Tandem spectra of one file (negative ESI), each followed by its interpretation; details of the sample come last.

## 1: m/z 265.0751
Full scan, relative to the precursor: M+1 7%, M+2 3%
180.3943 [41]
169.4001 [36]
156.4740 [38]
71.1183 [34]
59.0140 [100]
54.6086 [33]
The ion is C10H17O6S-. This scan alone may not settle the call. Much of the strong signal is not assigned to this ion. Retention 13.8 min. CE 77.

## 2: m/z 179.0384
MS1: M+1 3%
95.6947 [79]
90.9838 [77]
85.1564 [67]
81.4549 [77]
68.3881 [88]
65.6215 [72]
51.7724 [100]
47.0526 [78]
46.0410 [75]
Tentative composition C6H11O4S-. This scan alone may not settle the call. Much of the strong signal is not assigned to this ion. Retention 13.8 min. CE 77.

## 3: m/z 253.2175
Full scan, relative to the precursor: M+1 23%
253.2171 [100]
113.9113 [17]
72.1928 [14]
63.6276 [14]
The ion is C16H29O2-. This scan alone may not settle the call. Retention 13.9 min. CE 77.

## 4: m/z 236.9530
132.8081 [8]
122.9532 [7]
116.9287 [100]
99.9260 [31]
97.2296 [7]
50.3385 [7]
Likely inorganic or metal-containing ion. This scan alone may not settle the call. Retention 13.8 min. CE 77.

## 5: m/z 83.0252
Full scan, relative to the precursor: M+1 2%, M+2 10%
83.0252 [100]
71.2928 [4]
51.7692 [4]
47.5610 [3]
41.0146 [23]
Likely formula C3H4N2O ([M-H]-, ion C3H3N2O-). This scan alone may not settle the call. Retention 13.8 min. CE 77.
Chance of each structure for C3H4N2O [M-H]-: 0.26 1,3-Dihydroimidazol-2-one, O=c1[nH]cc[nH]1; 0.04 Cyanoacetamide, N#CCC(N)=O; 0.70 other

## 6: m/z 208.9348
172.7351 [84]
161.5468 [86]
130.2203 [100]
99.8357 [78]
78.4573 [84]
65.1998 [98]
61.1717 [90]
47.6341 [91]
Tentative composition C2H6ClO5S2-. Another ion of the same compound would help confirm this. Much of the strong signal is not assigned to this ion. Retention 13.9 min. CE 77.

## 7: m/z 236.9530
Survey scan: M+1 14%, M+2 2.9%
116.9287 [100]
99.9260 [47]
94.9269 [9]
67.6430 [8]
Likely inorganic or metal-containing ion. This scan alone may not settle the call. Retention 13.9 min. CE 77.

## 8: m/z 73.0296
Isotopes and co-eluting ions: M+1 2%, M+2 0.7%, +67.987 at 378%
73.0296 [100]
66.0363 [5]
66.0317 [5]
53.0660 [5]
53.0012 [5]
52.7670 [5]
The ion is C3H5O2-. This scan alone may not settle the call. Retention 13.8 min. CE 77.

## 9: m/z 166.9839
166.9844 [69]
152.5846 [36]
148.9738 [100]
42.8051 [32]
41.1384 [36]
Tentative composition C4H7O3S2-. This scan alone may not settle the call. Retention 13.8 min. CE 77.

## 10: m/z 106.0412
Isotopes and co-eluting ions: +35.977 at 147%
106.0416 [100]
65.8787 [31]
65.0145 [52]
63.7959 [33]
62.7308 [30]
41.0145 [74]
Likely formula C5H5N3 ([M-H]-, ion C5H4N3-). Retention 13.9 min. CE 77.
Chance of each structure for C5H5N3 [M-H]-: 0.10 5-ethynyl-1H-imidazol-2-amine, C#Cc1cnc(N)[nH]1; 0.04 CC(CC#N)=NC#N (in silico); 0.86 other
Peaks: 65.0145 = C3HN2- loss of C2H3N; 106.0416 = precursor

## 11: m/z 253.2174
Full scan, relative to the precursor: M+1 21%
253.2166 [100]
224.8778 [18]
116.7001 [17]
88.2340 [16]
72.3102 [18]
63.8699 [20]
The ion is C16H29O2-. This scan alone may not settle the call. Retention 13.8 min. CE 77.

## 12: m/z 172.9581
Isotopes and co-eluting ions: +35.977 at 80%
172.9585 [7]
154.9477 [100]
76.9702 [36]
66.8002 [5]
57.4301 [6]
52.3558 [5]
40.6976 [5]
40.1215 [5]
Tentative composition C2H5O5S2-. This scan alone may not settle the call. Retention 13.8 min. CE 77.
Peaks: 76.9702 = CHO2S- loss of CH4O3S; 154.9477 = C2H3O4S2- loss of H2O; 172.9585 = precursor

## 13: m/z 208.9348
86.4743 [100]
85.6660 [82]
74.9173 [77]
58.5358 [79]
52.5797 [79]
Tentative composition C2H6ClO5S2-. Another ion of the same compound would help confirm this. Much of the strong signal is not assigned to this ion. Retention 13.8 min. CE 77.

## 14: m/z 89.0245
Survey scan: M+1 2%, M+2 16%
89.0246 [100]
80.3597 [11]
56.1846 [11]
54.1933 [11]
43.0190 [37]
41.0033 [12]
The ion is C3H5O3-. Retention 13.8 min. CE 77.
Peaks: 41.0033 = C2HO- loss of CH4O2; 43.0190 = C2H3O- loss of CH2O2; 89.0246 = precursor

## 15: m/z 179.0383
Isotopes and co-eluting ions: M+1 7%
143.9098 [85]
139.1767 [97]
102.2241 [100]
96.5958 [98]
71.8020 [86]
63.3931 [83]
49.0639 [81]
Tentative composition C6H11O4S-. This scan alone may not settle the call. Much of the strong signal is not assigned to this ion. Retention 13.8 min. CE 77.

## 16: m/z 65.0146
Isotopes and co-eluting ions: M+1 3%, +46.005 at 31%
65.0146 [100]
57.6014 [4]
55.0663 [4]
The ion is C3HN2-. Another ion of the same compound would help confirm this. Retention 13.8 min. CE 77.

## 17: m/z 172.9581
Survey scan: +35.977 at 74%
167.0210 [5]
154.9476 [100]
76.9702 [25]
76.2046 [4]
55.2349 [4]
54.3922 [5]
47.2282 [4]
Tentative composition C2H5O5S2-. Retention 13.9 min. CE 77.
Peaks: 76.9702 = CHO2S- loss of CH4O3S; 154.9476 = C2H3O4S2- loss of H2O

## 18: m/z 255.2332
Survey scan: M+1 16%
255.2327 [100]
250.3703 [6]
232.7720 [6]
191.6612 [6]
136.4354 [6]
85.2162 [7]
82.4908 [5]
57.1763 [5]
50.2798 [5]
Tentative composition C16H31O2-. This scan alone may not settle the call. Retention 13.8 min. CE 77.

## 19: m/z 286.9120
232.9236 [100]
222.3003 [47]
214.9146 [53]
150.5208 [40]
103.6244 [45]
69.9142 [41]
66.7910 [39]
Likely inorganic or metal-containing ion. This scan alone may not settle the call. Retention 13.8 min. CE 77.

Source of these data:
MS platform: Thermo Orbitrap Exploris 240
Run type: blank
Sample: material: Bacterial cells
Dataset: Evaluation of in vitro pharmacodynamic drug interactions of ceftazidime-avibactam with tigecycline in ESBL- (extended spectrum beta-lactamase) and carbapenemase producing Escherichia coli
